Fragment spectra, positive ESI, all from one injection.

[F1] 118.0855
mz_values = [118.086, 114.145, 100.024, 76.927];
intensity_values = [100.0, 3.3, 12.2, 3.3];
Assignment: Ion formula probably C5H12NO2+. Retention 6.9 min.

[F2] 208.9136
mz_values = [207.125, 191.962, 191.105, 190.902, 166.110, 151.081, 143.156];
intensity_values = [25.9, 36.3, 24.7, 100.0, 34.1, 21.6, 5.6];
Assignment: Neutral losses: H2O to 190.902. No confident formula. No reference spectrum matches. Retention 8.9 min.

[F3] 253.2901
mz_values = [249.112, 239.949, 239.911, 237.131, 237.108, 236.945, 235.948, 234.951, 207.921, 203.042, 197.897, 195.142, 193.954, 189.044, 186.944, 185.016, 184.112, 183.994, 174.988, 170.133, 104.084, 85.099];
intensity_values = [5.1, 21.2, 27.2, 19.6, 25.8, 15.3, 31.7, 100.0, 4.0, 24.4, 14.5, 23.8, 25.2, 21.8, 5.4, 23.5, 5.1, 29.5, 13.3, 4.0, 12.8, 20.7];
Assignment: Ion formula probably C18H37+. This scan alone may not settle the call. Some main peaks are unassigned, so the spectrum may be mixed. Retention 4.5 min.

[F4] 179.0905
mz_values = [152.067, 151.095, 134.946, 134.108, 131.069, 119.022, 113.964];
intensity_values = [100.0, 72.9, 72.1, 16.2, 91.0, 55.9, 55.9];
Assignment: Neutral losses: CO to 151.095. Candidate ion formulas, none certain: C7H15O5+ (score 0.23, explains 51%). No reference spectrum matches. Retention 2.2 min.

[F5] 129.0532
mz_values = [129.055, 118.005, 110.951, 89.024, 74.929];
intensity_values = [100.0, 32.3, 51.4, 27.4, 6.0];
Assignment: Ion formula probably C6H9O3+. Possibly formed in the source. Retention 6.4 min.

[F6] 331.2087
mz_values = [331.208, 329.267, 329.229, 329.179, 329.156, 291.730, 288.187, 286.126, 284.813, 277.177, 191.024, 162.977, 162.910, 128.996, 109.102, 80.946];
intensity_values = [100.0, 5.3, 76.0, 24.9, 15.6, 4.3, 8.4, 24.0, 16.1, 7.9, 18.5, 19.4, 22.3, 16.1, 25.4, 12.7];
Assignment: Neutral losses: 3 H2O to 277.177. Low-mass fragments fit 109.102 C8H13+. No confident formula. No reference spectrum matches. Retention 9.0 min.

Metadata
Mass spectrometer: maXis
Run type: pooled QC
Method: C18 reverse phase, ESI positive, maXis
Project: Shiseido skin samples
Accession: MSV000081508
